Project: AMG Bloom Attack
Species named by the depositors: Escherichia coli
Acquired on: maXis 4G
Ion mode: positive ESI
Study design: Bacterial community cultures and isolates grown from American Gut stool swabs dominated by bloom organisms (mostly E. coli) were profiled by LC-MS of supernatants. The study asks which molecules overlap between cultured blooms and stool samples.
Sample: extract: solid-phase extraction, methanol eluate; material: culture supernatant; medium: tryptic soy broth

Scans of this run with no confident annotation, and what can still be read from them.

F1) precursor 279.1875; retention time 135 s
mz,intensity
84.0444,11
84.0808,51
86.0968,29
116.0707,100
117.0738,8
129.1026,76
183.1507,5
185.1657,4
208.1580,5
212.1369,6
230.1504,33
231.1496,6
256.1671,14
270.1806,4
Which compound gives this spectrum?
By mass alone: 116.0707 C5H10NO2+, 86.0968 C5H12N+, 84.0808 C5H10N+. No formula scored well. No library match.

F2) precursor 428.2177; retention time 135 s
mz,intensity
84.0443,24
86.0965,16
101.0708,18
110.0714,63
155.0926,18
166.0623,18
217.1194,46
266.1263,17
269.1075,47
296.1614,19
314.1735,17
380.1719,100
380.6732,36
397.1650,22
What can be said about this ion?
By mass alone: 101.0708 C4H9N2O+, 86.0965 C5H12N+. No formula scored well. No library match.

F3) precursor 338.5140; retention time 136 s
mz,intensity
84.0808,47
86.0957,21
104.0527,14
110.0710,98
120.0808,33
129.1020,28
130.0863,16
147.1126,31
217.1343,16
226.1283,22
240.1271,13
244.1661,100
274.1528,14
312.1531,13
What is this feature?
By mass alone: 120.0808 C8H10N+, 86.0957 C5H12N+, 84.0808 C5H10N+. No formula scored well. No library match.

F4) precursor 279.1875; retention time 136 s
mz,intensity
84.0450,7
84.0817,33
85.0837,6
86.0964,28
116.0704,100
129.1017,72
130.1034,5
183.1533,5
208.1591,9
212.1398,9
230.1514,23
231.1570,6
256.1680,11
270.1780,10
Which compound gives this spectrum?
By mass alone: 116.0704 C5H10NO2+, 86.0964 C5H12N+, 84.0817 C5H10N+. No formula scored well. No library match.

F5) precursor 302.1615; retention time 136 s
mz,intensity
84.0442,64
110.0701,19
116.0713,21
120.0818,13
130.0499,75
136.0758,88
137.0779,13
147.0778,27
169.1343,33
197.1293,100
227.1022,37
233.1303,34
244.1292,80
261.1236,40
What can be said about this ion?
By mass alone: 116.0713 C5H10NO2+. No formula scored well. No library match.

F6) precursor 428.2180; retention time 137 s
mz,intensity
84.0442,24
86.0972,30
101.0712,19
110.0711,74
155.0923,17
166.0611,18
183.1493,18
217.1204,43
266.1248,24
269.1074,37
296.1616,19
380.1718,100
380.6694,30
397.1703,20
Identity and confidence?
By mass alone: 101.0712 C4H9N2O+, 86.0972 C5H12N+. No formula scored well. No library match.

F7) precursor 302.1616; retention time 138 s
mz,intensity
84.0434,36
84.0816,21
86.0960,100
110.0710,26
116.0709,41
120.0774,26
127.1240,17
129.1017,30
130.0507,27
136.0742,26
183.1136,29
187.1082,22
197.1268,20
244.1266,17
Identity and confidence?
By mass alone: 127.1240 C7H15N2+, 116.0709 C5H10NO2+, 86.0960 C5H12N+, 84.0816 C5H10N+. Tentative formulas, best first: C15H20N5O2+, score 0.21. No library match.

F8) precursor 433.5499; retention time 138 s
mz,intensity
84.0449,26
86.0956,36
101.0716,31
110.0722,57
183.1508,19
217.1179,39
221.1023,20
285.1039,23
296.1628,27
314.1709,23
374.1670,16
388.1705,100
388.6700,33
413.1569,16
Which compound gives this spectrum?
By mass alone: 101.0716 C4H9N2O+, 86.0956 C5H12N+, 84.0449 C4H6NO+. No formula scored well. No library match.

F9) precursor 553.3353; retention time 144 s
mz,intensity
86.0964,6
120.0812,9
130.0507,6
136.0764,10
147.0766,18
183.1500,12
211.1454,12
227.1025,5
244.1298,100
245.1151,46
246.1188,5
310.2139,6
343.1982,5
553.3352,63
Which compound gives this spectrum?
[M+H]+ of C26H44N6O7; a weak lead is CC(C)CC(N)C(=O)N1CCCC1C(=O)NC(C(=O)N1CCCC1C(=O)NC(CCC(N)=O)C(=O)O)C(C)C or something close to it.
Chance of each structure for C26H44N6O7 [M+H]+: CC(C)CC(N)C(=O)N1CCCC1C(=O)NC(C(=O)N1CCCC1C(=O)NC(CCC(N)=O)C(=O)O)C(C)C 58%; CCC(C)C(N)C(=O)N1CCCC1C(=O)NC(C(=O)N1CCCC1C(=O)NC(CCC(N)=O)C(=O)O)C(C)C (in silico) 5%; something else 37%
Peak assignments: m/z 553.3352 C26H45N6O7+ precursor; m/z 244.1298 C10H18N3O4+; m/z 183.1500 C10H19N2O+; m/z 147.0766 C5H11N2O3+; m/z 136.0764 C8H10NO+; m/z 130.0507 C5H8NO3+; m/z 120.0812 C8H10N+; m/z 86.0964 C5H12N+

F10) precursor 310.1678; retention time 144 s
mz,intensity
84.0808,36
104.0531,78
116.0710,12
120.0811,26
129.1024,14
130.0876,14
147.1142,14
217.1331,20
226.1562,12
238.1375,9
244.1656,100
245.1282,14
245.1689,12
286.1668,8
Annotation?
Tentative composition C16H24NO5+. May be an in-source fragment.

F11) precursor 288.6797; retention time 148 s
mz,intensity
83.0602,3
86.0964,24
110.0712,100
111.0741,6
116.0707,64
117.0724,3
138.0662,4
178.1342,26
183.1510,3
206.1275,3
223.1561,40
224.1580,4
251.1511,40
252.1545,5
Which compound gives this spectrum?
By mass alone: 86.0964 C5H12N+. No formula scored well. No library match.

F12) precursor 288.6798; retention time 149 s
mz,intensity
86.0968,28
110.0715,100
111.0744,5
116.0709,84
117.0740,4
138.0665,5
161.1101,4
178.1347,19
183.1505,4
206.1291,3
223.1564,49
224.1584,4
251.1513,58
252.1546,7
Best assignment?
By mass alone: 86.0968 C5H12N+. No formula scored well. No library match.

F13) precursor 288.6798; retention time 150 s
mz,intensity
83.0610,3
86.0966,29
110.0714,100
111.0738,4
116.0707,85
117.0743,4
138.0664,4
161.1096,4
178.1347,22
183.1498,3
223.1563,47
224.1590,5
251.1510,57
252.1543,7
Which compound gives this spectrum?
By mass alone: 86.0966 C5H12N+. No formula scored well. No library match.

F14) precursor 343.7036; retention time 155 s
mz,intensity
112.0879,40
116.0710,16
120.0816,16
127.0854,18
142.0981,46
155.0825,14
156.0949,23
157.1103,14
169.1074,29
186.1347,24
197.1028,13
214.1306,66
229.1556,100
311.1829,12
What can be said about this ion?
By mass alone: 116.0710 C5H10NO2+. No formula scored well. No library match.

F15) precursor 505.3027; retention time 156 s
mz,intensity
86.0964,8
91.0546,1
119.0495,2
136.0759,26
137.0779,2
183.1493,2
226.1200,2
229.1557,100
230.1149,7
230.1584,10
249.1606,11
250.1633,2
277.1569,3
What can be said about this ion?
[M+H]+ of C26H40N4O6; a weak lead is CCC(C)C(NC(=O)C1CCCN1C(=O)C(NC(=O)C(N)Cc1ccc(O)cc1)C(C)CC)C(=O)O or something close to it. Class: Polypeptides.
Chance of each structure for C26H40N4O6 [M+H]+: CCC(C)C(NC(=O)C1CCCN1C(=O)C(NC(=O)C(N)Cc1ccc(O)cc1)C(C)CC)C(=O)O 38%; CCC(C)C(NC(=O)C1CCCN1C(=O)C(CC(C)C)NC(=O)C(N)Cc1ccc(O)cc1)C(=O)O (in silico) 3%; CCC(C)C(NC(=O)C(N)Cc1ccc(O)cc1)C(=O)N1CCCC1C(=O)NC(CC(C)C)C(=O)O (in silico) 3%; something else 56%
Peak assignments: m/z 229.1557 C11H21N2O3+; m/z 136.0759 C8H10NO+; m/z 86.0964 C5H12N+

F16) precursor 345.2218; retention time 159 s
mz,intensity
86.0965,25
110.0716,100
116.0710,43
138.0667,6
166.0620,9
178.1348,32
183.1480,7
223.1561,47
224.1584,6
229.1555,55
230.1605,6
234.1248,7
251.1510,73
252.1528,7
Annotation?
Likely magnesium adduct ion: MgC13H34N2O5Na+.

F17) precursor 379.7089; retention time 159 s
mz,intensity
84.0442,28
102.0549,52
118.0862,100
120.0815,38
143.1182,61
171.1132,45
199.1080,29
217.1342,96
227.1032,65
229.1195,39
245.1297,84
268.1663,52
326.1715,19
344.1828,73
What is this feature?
By mass alone: 118.0862 C5H12NO2+, 102.0549 C4H8NO2+. No formula scored well. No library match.

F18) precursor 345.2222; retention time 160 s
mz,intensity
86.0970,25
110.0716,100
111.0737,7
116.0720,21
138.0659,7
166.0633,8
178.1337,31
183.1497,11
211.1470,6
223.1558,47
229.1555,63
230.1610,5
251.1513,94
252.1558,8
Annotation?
Likely magnesium adduct ion: MgC13H34N2O5Na+.

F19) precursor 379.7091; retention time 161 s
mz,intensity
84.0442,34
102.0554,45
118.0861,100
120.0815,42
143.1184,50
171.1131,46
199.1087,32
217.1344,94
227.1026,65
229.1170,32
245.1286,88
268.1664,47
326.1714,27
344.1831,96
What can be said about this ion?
By mass alone: 118.0861 C5H12NO2+, 102.0554 C4H8NO2+. No formula scored well. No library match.

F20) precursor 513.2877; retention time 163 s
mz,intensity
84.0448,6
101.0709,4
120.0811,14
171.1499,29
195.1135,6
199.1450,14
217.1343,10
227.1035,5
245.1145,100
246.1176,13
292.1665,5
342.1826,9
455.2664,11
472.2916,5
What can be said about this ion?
By mass alone: 120.0811 C8H10N+, 84.0448 C4H6NO+. No formula scored well. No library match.

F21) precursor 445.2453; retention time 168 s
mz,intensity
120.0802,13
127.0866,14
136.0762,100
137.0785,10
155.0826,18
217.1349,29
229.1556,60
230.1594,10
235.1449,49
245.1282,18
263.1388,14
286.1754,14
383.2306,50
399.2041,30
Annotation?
Precursor loses C2H6O to 399.2041. Tentative formulas, best first: C23H33N4O5+, score 0.09. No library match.

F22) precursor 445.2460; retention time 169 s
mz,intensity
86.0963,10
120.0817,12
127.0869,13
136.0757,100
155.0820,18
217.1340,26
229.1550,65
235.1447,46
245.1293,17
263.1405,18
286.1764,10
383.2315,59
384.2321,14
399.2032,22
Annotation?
Precursor loses C2H6O to 399.2032. By mass alone: 86.0963 C5H12N+. Tentative formulas, best first: C23H33N4O5+, score 0.09. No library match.

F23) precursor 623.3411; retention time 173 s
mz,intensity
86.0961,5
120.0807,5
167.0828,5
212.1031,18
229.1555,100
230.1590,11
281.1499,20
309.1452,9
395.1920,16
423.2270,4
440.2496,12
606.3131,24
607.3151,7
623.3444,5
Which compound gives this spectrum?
Likely formula C29H46N6O9 ([M+H]+, ion C29H47N6O9+).
Peak assignments: m/z 623.3444 C29H47N6O9+ precursor; m/z 606.3131 C29H44N5O9+; m/z 423.2270 C20H31N4O6+; m/z 395.1920 C18H27N4O6+; m/z 229.1555 C11H21N2O3+; m/z 212.1031 C9H14N3O3+; m/z 167.0828 C8H11N2O2+; m/z 120.0807 C8H10N+; m/z 86.0961 C5H12N+

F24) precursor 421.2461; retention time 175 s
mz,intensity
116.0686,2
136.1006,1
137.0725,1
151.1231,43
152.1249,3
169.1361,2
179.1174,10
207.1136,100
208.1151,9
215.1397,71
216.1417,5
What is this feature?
Likely formula C21H32N4O5 ([M+H]+, ion C21H33N4O5+). Class: Carboxylic acids and derivatives.
Peak assignments: m/z 215.1397 C10H19N2O3+; m/z 207.1136 C11H15N2O2+; m/z 179.1174 C10H15N2O+; m/z 151.1231 C9H15N2+

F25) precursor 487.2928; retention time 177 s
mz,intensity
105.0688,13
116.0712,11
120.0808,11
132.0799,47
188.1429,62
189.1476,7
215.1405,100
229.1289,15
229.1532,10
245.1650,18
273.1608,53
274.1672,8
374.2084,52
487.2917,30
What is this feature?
Likely formula C26H38N4O5 ([M+H]+, ion C26H39N4O5+).
Peak assignments: m/z 487.2917 C26H39N4O5+ precursor; m/z 273.1608 C16H21N2O2+; m/z 245.1650 C15H21N2O+; m/z 229.1532 C11H21N2O3+; m/z 229.1289 C9H17N4O3+; m/z 188.1429 C13H18N+; m/z 132.0799 C9H10N+; m/z 120.0808 C8H10N+; m/z 116.0712 C5H10NO2+; m/z 105.0688 C8H9+

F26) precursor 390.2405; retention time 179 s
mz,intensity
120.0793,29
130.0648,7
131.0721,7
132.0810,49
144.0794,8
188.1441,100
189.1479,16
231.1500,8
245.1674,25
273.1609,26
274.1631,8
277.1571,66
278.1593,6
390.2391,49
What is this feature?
Tentative composition C21H32N3O4+.
Peak assignments: m/z 390.2391 C21H32N3O4+ precursor; m/z 277.1571 C20H21O+; m/z 273.1609 C16H21N2O2+; m/z 231.1500 C14H19N2O+; m/z 188.1441 C13H18N+; m/z 144.0794 C10H10N+; m/z 132.0810 C9H10N+; m/z 130.0648 C9H8N+; m/z 120.0793 C8H10N+

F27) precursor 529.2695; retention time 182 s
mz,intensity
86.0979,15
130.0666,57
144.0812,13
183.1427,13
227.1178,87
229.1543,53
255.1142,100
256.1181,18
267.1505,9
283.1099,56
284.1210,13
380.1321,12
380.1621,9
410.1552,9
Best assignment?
Tentative composition C27H37N4O7+. This ion alone may not settle the call.
Peak assignments: m/z 410.1552 C23H24NO6+; m/z 284.1210 C12H18N3O5+; m/z 267.1505 C17H19N2O+; m/z 229.1543 C11H21N2O3+; m/z 227.1178 C14H15N2O+; m/z 144.0812 C10H10N+; m/z 86.0979 C5H12N+

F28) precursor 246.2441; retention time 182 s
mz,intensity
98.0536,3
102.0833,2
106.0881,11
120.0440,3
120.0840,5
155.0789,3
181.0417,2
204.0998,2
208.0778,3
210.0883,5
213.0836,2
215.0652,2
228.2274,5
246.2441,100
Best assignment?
Ion formula C14H32NO2+; adduct and structure open. A better scan would help confirm this.

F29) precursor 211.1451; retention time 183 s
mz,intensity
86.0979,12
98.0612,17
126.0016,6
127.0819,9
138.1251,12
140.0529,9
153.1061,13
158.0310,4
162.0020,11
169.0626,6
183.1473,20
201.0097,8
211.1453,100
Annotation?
Likely formula C11H18N2O2 ([M+H]+, ion C11H19N2O2+).
